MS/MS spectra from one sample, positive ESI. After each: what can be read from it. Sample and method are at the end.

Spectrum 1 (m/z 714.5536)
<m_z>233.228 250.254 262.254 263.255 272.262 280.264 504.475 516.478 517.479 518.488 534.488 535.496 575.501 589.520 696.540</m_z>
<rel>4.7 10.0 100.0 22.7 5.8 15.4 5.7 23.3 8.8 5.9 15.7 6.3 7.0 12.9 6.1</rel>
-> Tentatively the lipid HexCer 34:2;O3 (C40H75NO9, [M+H]+). Observed at 10.0 min.

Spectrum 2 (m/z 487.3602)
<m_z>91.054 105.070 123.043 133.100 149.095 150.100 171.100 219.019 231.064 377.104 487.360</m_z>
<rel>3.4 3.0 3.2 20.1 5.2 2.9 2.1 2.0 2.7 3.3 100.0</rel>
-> Ion C25H52NaO7+, likely [M+Na]+ of C25H52O7; structure open. Another ion of the same compound would help confirm this. Observed at 8.2 min.

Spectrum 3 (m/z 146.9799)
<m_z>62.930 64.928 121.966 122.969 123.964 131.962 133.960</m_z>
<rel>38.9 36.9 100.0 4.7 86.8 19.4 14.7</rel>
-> Likely inorganic or metal-containing ion. Observed at 13.1 min.

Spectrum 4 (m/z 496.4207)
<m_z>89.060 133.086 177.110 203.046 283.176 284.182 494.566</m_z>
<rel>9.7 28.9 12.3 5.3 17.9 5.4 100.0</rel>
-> Ion C26H58NO7+, likely [M+NH4]+ of C26H54O7; structure open. Some main peaks are unassigned, so the spectrum may be mixed. Observed at 8.5 min.

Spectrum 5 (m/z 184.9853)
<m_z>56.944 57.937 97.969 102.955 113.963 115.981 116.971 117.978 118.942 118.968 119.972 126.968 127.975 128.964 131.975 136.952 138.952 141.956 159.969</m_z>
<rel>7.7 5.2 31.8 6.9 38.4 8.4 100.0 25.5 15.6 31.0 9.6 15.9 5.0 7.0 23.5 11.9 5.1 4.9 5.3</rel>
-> Likely inorganic or metal-containing ion. Observed at 13.3 min.

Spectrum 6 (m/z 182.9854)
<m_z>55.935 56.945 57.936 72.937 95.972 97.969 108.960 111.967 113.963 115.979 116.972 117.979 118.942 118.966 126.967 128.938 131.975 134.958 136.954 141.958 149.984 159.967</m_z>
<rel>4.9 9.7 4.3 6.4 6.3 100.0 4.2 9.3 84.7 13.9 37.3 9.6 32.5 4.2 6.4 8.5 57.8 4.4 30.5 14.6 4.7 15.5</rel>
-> Likely inorganic or metal-containing ion. Observed at 13.3 min.

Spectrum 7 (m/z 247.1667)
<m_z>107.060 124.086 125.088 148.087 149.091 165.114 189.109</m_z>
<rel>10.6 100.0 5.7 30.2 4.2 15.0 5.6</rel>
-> Ion formula probably C12H19N6+. Another ion of the same compound would help confirm this. Observed at 13.1 min.

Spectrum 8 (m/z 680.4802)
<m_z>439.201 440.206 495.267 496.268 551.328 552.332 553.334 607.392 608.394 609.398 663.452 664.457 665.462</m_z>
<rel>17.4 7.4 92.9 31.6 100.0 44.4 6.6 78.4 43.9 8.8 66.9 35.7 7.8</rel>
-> Losses from the precursor: NH3 to 663.452. [M+NH4]+ of C42H63O4P, probably Tris(2,4-di-tert-butylphenyl)phosphate, CC(C)(C)c1ccc(OP(=O)(Oc2ccc(C(C)(C)C)cc2C(C)(C)C)Oc2ccc(C(C)(C)C)cc2C(C)(C)C)c(C(C)(C)C)c1. Observed at 11.8 min.

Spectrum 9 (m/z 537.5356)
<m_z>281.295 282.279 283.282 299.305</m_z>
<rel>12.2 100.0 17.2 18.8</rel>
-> [M+H]+ of C34H68N2O2; a weak lead is N-[2-(hexadecanoylamino)ethyl]hexadecanamide, CCCCCCCCCCCCCCCC(=O)NCCNC(=O)CCCCCCCCCCCCCCC or something close to it. Class: Fatty Acyls. Observed at 12.0 min.
Candidates for C34H68N2O2 [M+H]+, with the chance of each: N-[2-(hexadecanoylamino)ethyl]hexadecanamide, CCCCCCCCCCCCCCCC(=O)NCCNC(=O)CCCCCCCCCCCCCCC, p=0.68; other, p=0.32

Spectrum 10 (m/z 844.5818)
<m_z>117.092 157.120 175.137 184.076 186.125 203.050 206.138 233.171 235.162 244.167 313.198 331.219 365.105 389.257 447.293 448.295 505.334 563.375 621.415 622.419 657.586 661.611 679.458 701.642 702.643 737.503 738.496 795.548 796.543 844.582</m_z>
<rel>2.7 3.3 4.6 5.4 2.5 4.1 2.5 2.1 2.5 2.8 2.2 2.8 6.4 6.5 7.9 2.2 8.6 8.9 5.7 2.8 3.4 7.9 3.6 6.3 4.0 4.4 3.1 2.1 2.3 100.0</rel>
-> Ion formula probably C47H84NNaO8P+. Another ion of the same compound would help confirm this. Observed at 10.5 min.

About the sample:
Source given for the study: food metagenome
Instrument: maXis
Preparation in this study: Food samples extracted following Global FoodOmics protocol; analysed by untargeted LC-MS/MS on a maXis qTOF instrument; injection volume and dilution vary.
Material: Frederick (purple) passion fruit
Method: dilution 1x
Study: GFOP - subsets - Qemistree
Repository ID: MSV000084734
